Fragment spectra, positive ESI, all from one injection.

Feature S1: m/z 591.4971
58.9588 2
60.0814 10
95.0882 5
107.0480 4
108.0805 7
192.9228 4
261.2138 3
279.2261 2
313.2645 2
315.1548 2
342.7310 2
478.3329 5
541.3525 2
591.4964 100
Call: Unassigned. Retention time: 16.3 min.

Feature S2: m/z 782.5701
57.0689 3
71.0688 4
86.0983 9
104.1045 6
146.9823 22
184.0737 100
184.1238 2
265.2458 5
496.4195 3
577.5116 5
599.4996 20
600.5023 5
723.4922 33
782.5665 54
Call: Ion formula probably C42H82NNaO8P+. Estimated probability 0.64. Retention time: 17.7 min.
Peaks:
- m/z 782.5665 precursor
- m/z 723.4922 C39H73NaO8P+
- m/z 146.9823 C2H5NaO4P+

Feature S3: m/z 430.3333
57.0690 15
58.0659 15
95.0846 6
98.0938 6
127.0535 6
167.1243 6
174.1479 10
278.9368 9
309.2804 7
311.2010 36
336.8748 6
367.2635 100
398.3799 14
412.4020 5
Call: Ion formula probably C27H44NO3+. Estimated probability 0.83. Retention time: 16.4 min.
Peaks:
- m/z 367.2635 C25H35O2+
- m/z 309.2804 C20H37O2+
- m/z 174.1479 C9H20NO2+
- m/z 127.0535 C10H7+
- m/z 95.0846 C7H11+
- m/z 58.0659 C3H8N+
- m/z 57.0690 C4H9+

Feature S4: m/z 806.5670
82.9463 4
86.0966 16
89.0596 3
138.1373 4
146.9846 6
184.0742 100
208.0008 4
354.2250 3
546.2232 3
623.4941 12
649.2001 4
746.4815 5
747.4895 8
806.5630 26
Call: Likely formula C46H80NO8P ([M+H]+, ion C46H81NO8P+). Estimated probability 0.75. Retention time: 15.8 min.
Peaks:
- m/z 806.5630 precursor
- m/z 184.0742 C5H15NO4P+
- m/z 146.9846 C4H4O4P+
- m/z 86.0966 C5H12N+

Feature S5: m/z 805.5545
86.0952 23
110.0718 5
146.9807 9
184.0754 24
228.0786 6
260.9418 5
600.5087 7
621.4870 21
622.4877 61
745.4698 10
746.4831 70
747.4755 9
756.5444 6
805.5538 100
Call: Ion formula probably C44H80NNaO8P+. The selected precursor is its M+1 isotope peak. Estimated probability 0.81. Retention time: 16.6 min.

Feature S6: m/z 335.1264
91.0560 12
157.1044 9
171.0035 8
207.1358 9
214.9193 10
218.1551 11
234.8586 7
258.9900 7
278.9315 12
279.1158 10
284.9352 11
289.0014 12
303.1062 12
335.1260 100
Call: Ion formula probably C19H20NaO4+. Retention time: 15.6 min.

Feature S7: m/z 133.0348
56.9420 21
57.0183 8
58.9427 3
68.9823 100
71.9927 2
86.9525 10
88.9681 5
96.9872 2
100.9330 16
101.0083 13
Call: Likely magnesium adduct ion: MgC3H9O4+. Estimated probability 0.74. Retention time: 18.0 min.

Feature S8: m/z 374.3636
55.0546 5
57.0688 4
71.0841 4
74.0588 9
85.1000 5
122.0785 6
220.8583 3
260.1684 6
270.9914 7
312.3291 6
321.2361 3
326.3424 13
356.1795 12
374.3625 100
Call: Ion formula probably C22H48NO3+. Retention time: 16.5 min.

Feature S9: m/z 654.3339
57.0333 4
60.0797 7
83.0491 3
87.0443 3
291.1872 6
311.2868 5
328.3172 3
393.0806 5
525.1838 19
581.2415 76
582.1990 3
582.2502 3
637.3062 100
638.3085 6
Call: Ion formula probably C33H54NO8P2+. The call may need more than this one scan. Estimated probability 0.54. Retention time: 17.5 min.
Peaks:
- m/z 637.3062 C33H51O8P2+
- m/z 581.2415 C29H43O8P2+
- m/z 525.1838 C25H35O8P2+
- m/z 57.0333 C3H5O+
Chance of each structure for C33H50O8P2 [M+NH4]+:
- CC(C)(C)c1ccc(OP2(=O)OCC3(CO2)COP(=O)(Oc2ccc(C(C)(C)C)cc2C(C)(C)C)OC3)c(C(C)(C)C)c1: 25%
- other: 75%

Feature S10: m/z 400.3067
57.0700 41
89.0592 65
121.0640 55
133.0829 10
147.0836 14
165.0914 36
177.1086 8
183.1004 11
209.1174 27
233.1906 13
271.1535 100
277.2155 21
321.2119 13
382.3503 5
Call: Likely Triton X-45(n=4), CC(C)(C)CC(C)(C)c1ccc(OCCOCCOCCOCCO)cc1 (C22H38O5, [M+NH4]+). Estimated probability 0.78. Retention time: 16.5 min.
Peaks:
- m/z 271.1535 C14H23O5+
- m/z 209.1174 C12H17O3+
- m/z 183.1004 C10H15O3+
- m/z 165.0914 C10H13O2+
- m/z 121.0640 C8H9O+
- m/z 57.0700 C4H9+
Chance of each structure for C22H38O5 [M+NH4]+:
- Triton X-45(n=4), CC(C)(C)CC(C)(C)c1ccc(OCCOCCOCCOCCO)cc1: 78%
- other: 22%

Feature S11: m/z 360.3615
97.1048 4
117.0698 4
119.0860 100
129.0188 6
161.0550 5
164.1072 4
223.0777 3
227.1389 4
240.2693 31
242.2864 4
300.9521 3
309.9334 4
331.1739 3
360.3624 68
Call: Ion formula probably C25H46N+. This scan alone may not settle the call. Estimated probability 0.69. Retention time: 15.9 min.
Peaks:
- m/z 360.3624 precursor
- m/z 240.2693 C16H34N+
- m/z 119.0860 C9H11+
- m/z 117.0698 C9H9+
Chance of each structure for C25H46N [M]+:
- (4-ethylphenyl)methyl-dimethyl-tetradecylazanium, CCCCCCCCCCCCCC[N+](C)(C)Cc1ccc(CC)cc1: 38%
- other: 62%

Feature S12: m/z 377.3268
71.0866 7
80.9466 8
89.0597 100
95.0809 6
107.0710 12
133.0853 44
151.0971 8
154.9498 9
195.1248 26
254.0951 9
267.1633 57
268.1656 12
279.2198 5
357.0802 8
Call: Ion formula probably C21H45O5+. Estimated probability 0.59. Retention time: 17.7 min.
Peaks:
- m/z 151.0971 C6H15O4+
- m/z 107.0710 C4H11O3+
- m/z 71.0866 C5H11+
Chance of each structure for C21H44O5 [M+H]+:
- 2-[2-[2-(2-tridecoxyethoxy)ethoxy]ethoxy]ethanol, CCCCCCCCCCCCCOCCOCCOCCOCCO: 38%
- other: 62%

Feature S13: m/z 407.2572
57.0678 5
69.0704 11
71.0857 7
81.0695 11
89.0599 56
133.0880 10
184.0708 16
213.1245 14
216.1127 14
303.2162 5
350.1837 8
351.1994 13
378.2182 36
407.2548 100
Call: Not annotated. Retention time: 17.4 min.

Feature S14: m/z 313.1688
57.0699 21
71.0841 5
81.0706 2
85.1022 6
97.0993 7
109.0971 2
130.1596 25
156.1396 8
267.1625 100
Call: Precursor loses CH2O2 to 267.1625. Candidate ion formulas, none certain: C15H26N2O3P+ (score 0.48, explains 79%); C16H26ClN2O2+ (score 0.33, explains 79%); C17H21N4O2+ (score 0.16, explains 79%). Retention time: 17.7 min.

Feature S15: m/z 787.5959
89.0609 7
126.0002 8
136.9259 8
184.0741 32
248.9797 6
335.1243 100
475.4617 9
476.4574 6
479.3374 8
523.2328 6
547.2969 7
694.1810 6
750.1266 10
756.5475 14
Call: No annotation. Retention time: 15.7 min.

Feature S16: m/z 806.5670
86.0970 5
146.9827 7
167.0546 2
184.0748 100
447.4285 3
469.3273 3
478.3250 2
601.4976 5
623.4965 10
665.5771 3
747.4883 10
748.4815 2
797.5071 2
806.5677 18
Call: Likely formula C46H80NO8P ([M+H]+, ion C46H81NO8P+). Estimated probability 0.86. Retention time: 17.1 min.
Peaks:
- m/z 806.5677 precursor
- m/z 601.4976 C35H70O5P+
- m/z 86.0970 C5H12N+

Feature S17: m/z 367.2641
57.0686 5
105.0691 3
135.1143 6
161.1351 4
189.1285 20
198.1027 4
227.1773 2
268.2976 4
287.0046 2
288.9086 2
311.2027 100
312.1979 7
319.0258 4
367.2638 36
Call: Precursor loses C4H8 to 311.2027. Candidate ion formulas, none certain: C25H35O2+ (score 0.69, explains 45%). Under C25H35O2+: peaks explained: 311.2027 C21H27O2+, 189.1285 C13H17O+. Retention time: 17.2 min.

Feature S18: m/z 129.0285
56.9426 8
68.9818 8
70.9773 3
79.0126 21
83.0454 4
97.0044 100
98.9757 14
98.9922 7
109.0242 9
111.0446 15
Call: Reads as inorganic or metal-containing ion. This scan alone may not settle the call. Estimated probability 0.55. Retention time: 15.8 min.

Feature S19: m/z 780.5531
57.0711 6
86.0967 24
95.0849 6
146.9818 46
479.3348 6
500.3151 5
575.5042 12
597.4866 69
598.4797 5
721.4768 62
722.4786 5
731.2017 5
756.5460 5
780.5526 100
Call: Tentatively the lipid PC 34:2 (C42H80NO8P, [M+Na]+). Estimated probability 0.56. Retention time: 16.0 min.
Peaks:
- m/z 780.5526 precursor
- m/z 721.4768 C39H71NaO8P+
- m/z 146.9818 C2H5NaO4P+
- m/z 95.0849 C7H11+
- m/z 86.0967 C5H12N+
- m/z 57.0711 C4H9+

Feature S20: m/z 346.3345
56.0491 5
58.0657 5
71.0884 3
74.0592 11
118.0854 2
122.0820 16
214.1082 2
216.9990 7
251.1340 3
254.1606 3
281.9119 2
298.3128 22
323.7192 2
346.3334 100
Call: Ion formula probably C20H44NO3+. Estimated probability 0.68. Retention time: 15.8 min.
Peaks:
- m/z 346.3334 precursor
- m/z 298.3128 C19H40NO+
- m/z 122.0820 C4H12NO3+
- m/z 118.0854 C5H12NO2+
- m/z 74.0592 C3H8NO+
- m/z 58.0657 C3H8N+
- m/z 56.0491 C3H6N+

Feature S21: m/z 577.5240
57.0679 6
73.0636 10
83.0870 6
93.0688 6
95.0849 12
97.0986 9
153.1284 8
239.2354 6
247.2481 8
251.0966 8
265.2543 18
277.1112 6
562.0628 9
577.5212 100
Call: Ion formula probably C37H69O4+. Retention time: 15.9 min.

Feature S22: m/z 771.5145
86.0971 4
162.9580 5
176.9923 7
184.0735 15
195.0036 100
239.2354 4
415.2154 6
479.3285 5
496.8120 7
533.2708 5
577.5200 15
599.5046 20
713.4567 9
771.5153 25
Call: Likely formula C40H77O10P ([M+Na]+, ion C40H77NaO10P+). Class: Glycerophospholipids. Estimated probability 0.83. Retention time: 16.1 min.
Peaks:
- m/z 771.5153 precursor
- m/z 479.3285 C26H49NaO4P+
- m/z 195.0036 C3H9NaO6P+
- m/z 176.9923 C3H7NaO5P+

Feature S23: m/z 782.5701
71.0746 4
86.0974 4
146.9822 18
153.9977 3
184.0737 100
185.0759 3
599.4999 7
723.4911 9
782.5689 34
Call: Ion formula probably C42H82NNaO8P+. Estimated probability 0.64. Retention time: 15.7 min.
Peaks:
- m/z 782.5689 precursor
- m/z 723.4911 C39H73NaO8P+
- m/z 146.9822 C2H5NaO4P+
- m/z 86.0974 C5H12N+

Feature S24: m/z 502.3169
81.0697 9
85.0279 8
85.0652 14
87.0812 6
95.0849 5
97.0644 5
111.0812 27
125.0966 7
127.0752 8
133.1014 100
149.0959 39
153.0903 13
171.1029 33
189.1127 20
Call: Likely CCCc1ccc(C2OC(C(O)CO)C3OC(c4ccc(CCC)cc4)OC(CCC)C3O2)cc1 (C29H40O6, [M+NH4]+). Estimated probability 0.79. Retention time: 16.3 min.
Peaks:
- m/z 189.1127 C9H17O4+
- m/z 171.1029 C9H15O3+
- m/z 153.0903 C9H13O2+
- m/z 149.0959 C10H13O+
- m/z 133.1014 C10H13+
- m/z 127.0752 C7H11O2+
- m/z 125.0966 C8H13O+
- m/z 111.0812 C7H11O+
- m/z 97.0644 C6H9O+
- m/z 95.0849 C7H11+
- m/z 87.0812 C5H11O+
- m/z 85.0652 C5H9O+
- m/z 85.0279 C4H5O2+
- m/z 81.0697 C6H9+
Chance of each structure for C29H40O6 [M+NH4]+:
- CCCc1ccc(C2OC(C(O)CO)C3OC(c4ccc(CCC)cc4)OC(CCC)C3O2)cc1: 79%
- other: 21%

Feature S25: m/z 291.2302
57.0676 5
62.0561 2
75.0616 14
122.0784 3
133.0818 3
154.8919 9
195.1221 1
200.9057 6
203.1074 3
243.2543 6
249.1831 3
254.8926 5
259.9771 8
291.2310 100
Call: The ion is C17H32NaO2+. Another ion of the same compound would help confirm this. Retention time: 15.7 min.

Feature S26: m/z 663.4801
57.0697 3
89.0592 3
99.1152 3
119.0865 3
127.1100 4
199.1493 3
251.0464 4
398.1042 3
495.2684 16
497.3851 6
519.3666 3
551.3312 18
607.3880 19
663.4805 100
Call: Ion formula probably C37H68NaO8+. Another ion of the same compound would help confirm this. Retention time: 16.2 min.

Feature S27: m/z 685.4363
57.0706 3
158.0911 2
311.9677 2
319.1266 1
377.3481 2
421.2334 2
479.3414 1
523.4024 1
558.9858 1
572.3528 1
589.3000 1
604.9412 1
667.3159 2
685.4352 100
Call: Ion formula probably C42H63NaO4P+. Another ion of the same compound would help confirm this. Retention time: 16.6 min.

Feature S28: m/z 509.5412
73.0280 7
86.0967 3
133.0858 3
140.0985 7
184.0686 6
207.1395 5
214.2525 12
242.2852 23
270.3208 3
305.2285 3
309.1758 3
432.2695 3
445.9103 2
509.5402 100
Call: Unassigned. Retention time: 16.2 min.

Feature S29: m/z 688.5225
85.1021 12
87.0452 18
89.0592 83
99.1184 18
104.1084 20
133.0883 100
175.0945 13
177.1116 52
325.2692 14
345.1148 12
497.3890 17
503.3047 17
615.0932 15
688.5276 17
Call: Ion formula probably C34H74NO12+. Class: Organooxygen compounds. Estimated probability 0.75. Retention time: 17.4 min.
Peaks:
- m/z 688.5276 precursor
- m/z 503.3047 C22H47O12+
- m/z 177.1116 C8H17O4+
- m/z 89.0592 C4H9O2+
- m/z 87.0452 C4H7O2+
- m/z 85.1021 C6H13+

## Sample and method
Organism or sample type: Mus musculus
Mass spectrometer: 6545 Q-TOF LC/MS
Preparation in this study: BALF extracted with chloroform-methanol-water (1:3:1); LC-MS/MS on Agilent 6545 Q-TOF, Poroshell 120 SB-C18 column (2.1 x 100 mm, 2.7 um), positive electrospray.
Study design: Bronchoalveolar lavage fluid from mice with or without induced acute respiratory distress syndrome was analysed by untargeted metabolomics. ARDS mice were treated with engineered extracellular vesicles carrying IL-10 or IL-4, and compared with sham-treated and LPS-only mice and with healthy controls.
This injection: health: ARDS (acute respiratory distress syndrome); latitude and longitude as deposited: 40.00 N, 83.02 W; material: bronchoalveolar lavage fluid; extract: chloroform-methanol-water (1:3:1); treatment: IL-10 engineered extracellular vesicles
Project: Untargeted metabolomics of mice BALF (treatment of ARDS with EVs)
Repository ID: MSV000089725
